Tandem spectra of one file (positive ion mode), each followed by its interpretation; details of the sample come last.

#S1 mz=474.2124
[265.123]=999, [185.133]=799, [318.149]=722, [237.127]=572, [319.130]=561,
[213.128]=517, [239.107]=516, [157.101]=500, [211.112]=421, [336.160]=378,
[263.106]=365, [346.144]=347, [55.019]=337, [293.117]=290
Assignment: Reads as calcium adduct ion (CaC16H39N4O7Cl+). (p = 0.51). Observed at 10.4 min.

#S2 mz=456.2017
[318.149]=999 [C21H20NO2+], [265.122]=693 [C18H17O2+], [185.133]=623 [C14H17+], [239.107]=403 [C16H15O2+], [346.144]=328 [C22H20NO3+],
[237.127]=289 [C17H17O+], [336.159]=268 [C21H22NO3+], [378.169]=267 [C20H26O7+•], [267.138]=250 [C18H19O2+], [211.112]=238 [C15H15O+],
[319.132]=235, [213.128]=221 [C15H17O+], [300.138]=220, [263.107]=203 [C18H15O2+]
Assignment: C25H30NO7+; most likely C25H29NO7 as [M+H]+. No structure assigned. (p = 0.82). Observed at 10.4 min.

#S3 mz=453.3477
[175.123]=999 [C11H15N2+], [95.086]=180 [C7H11+], [81.071]=175 [C6H9+], [453.349]=131 [C29H45N2O2+ (precursor)], [67.055]=111 [C5H7+],
[176.127]=105, [109.102]=74 [C8H13+], [279.232]=73 [C18H31O2+], [123.117]=67 [C9H15+], [137.133]=58 [C10H17+],
[173.133]=40 [C13H17+], [209.153]=24, [339.049]=21, [151.149]=21
Assignment: Tentative composition C29H45N2O2+. (p = 0.82). Observed at 10.4 min.

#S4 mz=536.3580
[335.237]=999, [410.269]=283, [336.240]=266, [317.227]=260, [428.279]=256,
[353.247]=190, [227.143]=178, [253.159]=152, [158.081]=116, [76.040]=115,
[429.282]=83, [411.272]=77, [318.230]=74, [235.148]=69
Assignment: C30H50NO7+; most likely C30H49NO7 as [M+H]+. No structure assigned. Much of the strong signal is not assigned to this ion. Observed at 10.4 min.

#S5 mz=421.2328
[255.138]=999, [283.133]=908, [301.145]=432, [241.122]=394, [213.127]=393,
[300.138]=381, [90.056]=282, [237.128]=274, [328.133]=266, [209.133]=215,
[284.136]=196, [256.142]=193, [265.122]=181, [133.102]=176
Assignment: Low-mass fragments fit 133.102 C10H13+, 90.056 C3H8NO2+. Observed at 10.5 min.

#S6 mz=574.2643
[211.112]=999 [C15H15O+], [100.113]=799 [C6H14N+], [239.107]=560 [C16H15O2+], [213.128]=540 [C15H17O+], [502.248]=522 [C27H36NO8+],
[229.080]=516, [336.160]=422 [C21H22NO3+], [101.060]=370 [C5H9O2+], [318.149]=370 [C21H20NO2+], [185.133]=268 [C14H17+],
[241.122]=249 [C16H17O2+], [364.154]=246 [C22H22NO4+], [268.134]=229 [C17H18NO2+], [346.144]=223 [C19H22O6+•]
Assignment: C30H40NO10+; most likely C30H39NO10 as [M+H]+. No structure assigned. (p = 0.87). Observed at 10.5 min.

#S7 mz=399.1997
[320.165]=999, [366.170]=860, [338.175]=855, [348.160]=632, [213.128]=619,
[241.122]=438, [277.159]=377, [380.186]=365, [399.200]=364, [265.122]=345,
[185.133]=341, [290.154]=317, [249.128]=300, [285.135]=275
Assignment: Tentative composition C23H28NO5+. What was isolated is the M+1 isotope of that ion. (p = 0.90). Observed at 10.5 min.

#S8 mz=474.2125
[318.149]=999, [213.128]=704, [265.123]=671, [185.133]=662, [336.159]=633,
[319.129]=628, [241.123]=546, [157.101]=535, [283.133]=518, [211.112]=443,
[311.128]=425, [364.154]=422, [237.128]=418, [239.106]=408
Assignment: Reads as calcium adduct ion (CaC16H39N4O7Cl+). (p = 0.51). Observed at 10.5 min.

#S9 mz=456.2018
[318.149]=999 [C21H20NO2+], [185.133]=840 [C14H17+], [265.123]=685 [C18H17O2+], [213.128]=580 [C15H17O+], [346.144]=440 [C22H20NO3+],
[239.107]=420 [C16H15O2+], [336.160]=400 [C21H22NO3+], [378.171]=360 [C23H24NO4+], [237.128]=356 [C17H17O+], [364.155]=327 [C22H22NO4+],
[313.143]=310 [C19H21O4+], [253.123]=301 [C17H17O2+], [211.112]=287 [C15H15O+], [319.132]=270
Assignment: C25H30NO7+; most likely C25H29NO7 as [M+H]+. No structure assigned. (p = 0.81). Observed at 10.5 min.

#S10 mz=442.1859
[311.128]=999 [C19H19O4+], [265.122]=774 [C18H17O2+], [281.117]=724 [C18H17O3+], [213.128]=636 [C15H17O+], [440.194]=612,
[253.122]=563 [C17H17O2+], [237.128]=494 [C17H17O+], [364.154]=476 [C19H24O7+•], [185.097]=459 [C13H13O+], [283.133]=443,
[185.133]=433 [C14H17+], [353.247]=419, [318.150]=397 [C21H20NO2+], [211.112]=374 [C15H15O+]
Assignment: Tentative composition C24H28NO7+. (p = 0.85). Observed at 10.6 min.

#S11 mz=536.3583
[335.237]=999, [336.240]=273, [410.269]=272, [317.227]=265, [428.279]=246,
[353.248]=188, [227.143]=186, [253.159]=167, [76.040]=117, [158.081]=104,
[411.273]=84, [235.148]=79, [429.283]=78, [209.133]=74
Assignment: C30H50NO7+; most likely C30H49NO7 as [M+H]+. No structure assigned. Much of the strong signal is not assigned to this ion. Observed at 10.6 min.

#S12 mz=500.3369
[335.237]=999 [C24H31O+], [317.227]=354, [227.143]=301 [C16H19O+], [336.241]=262, [185.133]=238 [C14H17+],
[265.123]=227 [C18H17O2+], [353.248]=219 [C24H33O2+], [410.270]=214 [C26H36NO3+], [318.149]=207, [158.081]=204 [C7H12NO3+],
[213.128]=194 [C15H17O+], [209.133]=192 [C16H17+], [253.159]=182 [C18H21O+], [428.279]=177
Assignment: Tentative composition C30H46NO5+. A better scan would help confirm this. (p = 0.74). Observed at 10.6 min.

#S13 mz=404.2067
[255.138]=999 [C17H19O2+], [283.133]=750 [C18H19O3+], [241.122]=364 [C16H17O2+], [213.128]=311 [C15H17O+], [90.056]=203 [C3H8NO2+],
[256.141]=193, [237.128]=193 [C17H17O+], [284.136]=184, [227.143]=160 [C16H19O+], [209.133]=151 [C16H17+],
[133.102]=136 [C10H13+], [265.122]=124, [315.159]=115 [C19H23O4+], [240.114]=95
Assignment: C22H30NO6+; most likely C22H29NO6 as [M+H]+. No structure assigned. (p = 0.87). Observed at 10.6 min.

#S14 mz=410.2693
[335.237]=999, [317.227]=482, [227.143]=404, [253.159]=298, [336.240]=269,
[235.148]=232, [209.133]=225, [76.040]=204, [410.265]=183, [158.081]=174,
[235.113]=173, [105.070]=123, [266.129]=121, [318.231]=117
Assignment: Candidate ion formulas, none certain: C26H36NO3+ 0.81. If right, neutral C26H35NO3, [M+H]+. Under C26H36NO3+: assigned ions: 335.237 C24H31O+, 317.227 C24H29+, 253.159 C18H21O+, 235.148 C18H19+, 235.113 C17H15O+, 227.143 C16H19O+, 209.133 C16H17+, 158.081 C7H12NO3+, 105.070 C8H9+, 76.040 C2H6NO2+. Observed at 10.6 min.

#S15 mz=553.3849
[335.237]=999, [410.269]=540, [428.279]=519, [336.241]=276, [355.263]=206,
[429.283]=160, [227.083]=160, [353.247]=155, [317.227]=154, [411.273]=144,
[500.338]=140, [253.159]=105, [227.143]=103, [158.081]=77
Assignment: C30H53N2O7+; most likely C30H49NO7 as [M+NH4]+. No structure assigned. Observed at 10.6 min.

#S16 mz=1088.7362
[410.269]=999 [C26H36NO3+], [335.237]=835, [428.280]=831 [C26H38NO4+], [500.337]=537, [411.272]=267,
[429.283]=237, [336.240]=222, [501.342]=160, [353.248]=104, [328.190]=84,
[446.289]=80, [317.225]=63, [158.082]=51 [C7H12NO3+], [253.159]=43 [C18H21O+]
Assignment: C60H102N3O14+; most likely C30H49NO7 as [2M+NH4]+. No structure assigned. Class: Steroids and steroid derivatives. This ion alone may not settle the call. (p = 0.88). Observed at 10.6 min.

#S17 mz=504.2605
[486.358]=999, [185.133]=742 [C14H17+], [468.348]=562, [364.154]=535 [C19H24O7+•], [239.107]=529 [C16H15O2+],
[115.076]=522 [C6H11O2+], [213.128]=508 [C15H17O+], [265.122]=500 [C18H17O2+], [318.149]=470, [90.092]=462 [C4H12NO+],
[336.160]=447 [C18H24O6+•], [211.112]=434 [C15H15O+], [241.122]=431 [C16H17O2+], [196.061]=349 [C9H10NO4+]
Assignment: C27H38NO8+; most likely C27H37NO8 as [M+H]+. No structure assigned. A better scan would help confirm this. (p = 0.77). Observed at 10.6 min.

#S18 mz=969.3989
[496.194]=999, [332.110]=545 [C15H19NNaO6+], [497.197]=274, [418.162]=175, [333.113]=108,
[335.126]=93, [436.173]=70 [C23H27NNaO6+], [267.135]=65 [C13H19N2O4+], [478.184]=57, [419.167]=48,
[352.152]=38, [252.048]=31, [401.136]=30, [337.140]=28
Assignment: Tentative composition C50H62N2NaO16+. (p = 0.85). Observed at 10.6 min.

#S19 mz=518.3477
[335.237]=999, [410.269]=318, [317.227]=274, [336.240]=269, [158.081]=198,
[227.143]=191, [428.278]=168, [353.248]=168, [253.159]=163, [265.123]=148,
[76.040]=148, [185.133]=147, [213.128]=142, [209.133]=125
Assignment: Low-mass fragments fit 76.040 C2H6NO2+. Observed at 10.6 min.

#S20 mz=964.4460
[496.194]=999, [318.149]=930 [C21H20NO2+], [336.159]=675 [C21H22NO3+], [213.128]=639 [C15H17O+], [319.129]=548 [C16H19N2O5+],
[346.144]=548 [C22H20NO3+], [332.110]=493 [C12H18N3O8+], [497.197]=480, [378.170]=430 [C20H26O7+•], [364.154]=420 [C22H22NO4+],
[265.123]=419 [C18H17O2+], [185.133]=412 [C14H17+], [239.107]=362 [C16H15O2+], [241.122]=349 [C16H17O2+]
Assignment: C50H66N3O16+; most likely C25H31NO8 as [2M+NH4]+. No structure assigned. This ion alone may not settle the call. (p = 0.85). Observed at 10.6 min.

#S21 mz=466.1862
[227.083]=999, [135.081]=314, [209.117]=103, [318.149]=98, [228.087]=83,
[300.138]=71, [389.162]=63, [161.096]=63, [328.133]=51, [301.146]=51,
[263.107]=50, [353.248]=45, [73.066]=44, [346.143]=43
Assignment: Tentative composition C26H28NO7+. Observed at 10.6 min.

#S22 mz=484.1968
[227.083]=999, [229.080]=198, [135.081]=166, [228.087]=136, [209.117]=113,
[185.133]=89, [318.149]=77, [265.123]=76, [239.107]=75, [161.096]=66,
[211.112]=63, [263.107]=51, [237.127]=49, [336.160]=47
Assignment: C26H30NO8+; most likely C26H29NO8 as [M+H]+. No structure assigned. Observed at 10.6 min.

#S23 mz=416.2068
[241.122]=999 [C16H17O2+], [213.128]=980 [C15H17O+], [239.107]=613 [C16H15O2+], [273.149]=390 [C17H21O3+], [320.165]=379 [C21H22NO2+],
[185.133]=322 [C14H17+], [240.110]=288, [366.170]=277 [C22H24NO4+], [338.176]=272 [C21H24NO3+], [348.160]=216 [C22H22NO3+],
[214.131]=209, [170.045]=180 [C7H8NO4+], [398.196]=167 [C23H28NO5+], [242.126]=164
Assignment: Tentatively CC=C(C=C(C)C=C(C)C=CC=C(C)C(=O)C1C(=O)NC2(O)CCOC12)C(=O)OC or a related isomer (C23H29NO6, [M+H]+). (p = 0.51). Observed at 10.7 min.
Possible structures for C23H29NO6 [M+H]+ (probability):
- CC=C(C=C(C)C=C(C)C=CC=C(C)C(=O)C1C(=O)NC2(O)CCOC12)C(=O)OC: 41%
- none of these: 59%

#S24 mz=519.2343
[335.237]=999 [C24H31O+], [265.122]=475 [C18H17O2+], [213.128]=383 [C15H17O+], [185.133]=366 [C14H17+], [319.130]=318 [C16H19N2O5+],
[318.149]=314, [336.241]=297, [410.269]=273, [239.107]=264 [C16H15O2+], [237.128]=257 [C17H17O+],
[317.227]=254 [C24H29+], [157.101]=224 [C12H13+], [346.144]=214 [C19H22O6+•], [241.122]=213 [C16H17O2+]
Assignment: Tentative composition C26H35N2O9+. This ion alone may not settle the call. (p = 0.89). Observed at 10.7 min.

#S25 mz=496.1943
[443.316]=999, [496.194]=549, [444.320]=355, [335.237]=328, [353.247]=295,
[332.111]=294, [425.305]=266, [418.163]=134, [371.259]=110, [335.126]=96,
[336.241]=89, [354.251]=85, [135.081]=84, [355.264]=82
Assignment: The ion is C25H31NNaO8+. A better scan would help confirm this. Much of the strong signal is not assigned to this ion. Observed at 10.7 min.

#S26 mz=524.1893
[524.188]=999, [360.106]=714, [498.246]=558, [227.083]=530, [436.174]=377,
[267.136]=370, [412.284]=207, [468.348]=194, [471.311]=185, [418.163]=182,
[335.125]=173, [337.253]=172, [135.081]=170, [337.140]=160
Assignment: Low-mass fragments fit 135.081 C9H11O+. Observed at 10.7 min.

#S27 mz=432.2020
[209.118]=999 [C12H17O3+], [135.081]=807 [C9H11O+], [241.122]=138 [C16H17O2+], [213.128]=120 [C15H17O+], [265.180]=94 [C16H25O3+],
[89.061]=79 [C4H9O2+], [210.121]=75, [185.133]=68 [C14H17+], [263.107]=66, [265.123]=63 [C18H17O2+],
[391.042]=61, [273.150]=61 [C17H21O3+], [336.160]=61 [C21H22NO3+], [179.107]=59 [C11H15O2+]
Assignment: Tentative composition C23H30NO7+. This ion alone may not settle the call. (p = 0.89). Observed at 10.7 min.

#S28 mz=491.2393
[318.149]=999, [319.131]=901 [C16H19N2O5+], [265.122]=883 [C18H17O2+], [185.133]=724 [C14H17+], [213.128]=683 [C15H17O+],
[157.101]=553 [C12H13+], [336.160]=477, [237.127]=435 [C17H17O+], [239.107]=424 [C16H15O2+], [211.112]=417 [C15H15O+],
[253.122]=407, [263.106]=389, [241.123]=350 [C16H17O2+], [55.019]=344 [C3H3O+]
Assignment: C25H35N2O8+; most likely C25H31NO8 as [M+NH4]+. No structure assigned. (p = 0.95). Observed at 10.7 min.
Possible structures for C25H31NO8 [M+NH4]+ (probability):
- CC=C(C=C(C)C=C(C)C=CC=C(C)C(=O)C12OC1C(O)(CCOC(C)=O)NC2=O)C(=O)OC (in silico): 12%
- none of these: 88%

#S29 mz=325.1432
[265.122]=999 [C18H17O2+], [237.127]=578 [C17H17O+], [325.143]=482 [C20H21O4+ (precursor)], [98.985]=245, [266.126]=230,
[209.133]=205 [C16H17+], [238.133]=188, [293.117]=185 [C19H17O3+], [221.133]=127 [C17H17+], [171.102]=88 [C9H15O3+],
[86.097]=85, [249.127]=70, [105.071]=70 [C8H9+], [250.099]=68
Assignment: Tentative composition C20H21O4+. (p = 0.79). Observed at 10.7 min.

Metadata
Source: Fusarium fujikuroi
Mass spectrometer: Q Exactive
This injection: material: culture extract; medium: low-nitrogen ICI medium (6 mM NH4NO3); treatment: conditioned medium of R. solanacearum ΔrmyA mutant (no ralsolamycin)
Project: Fusarium
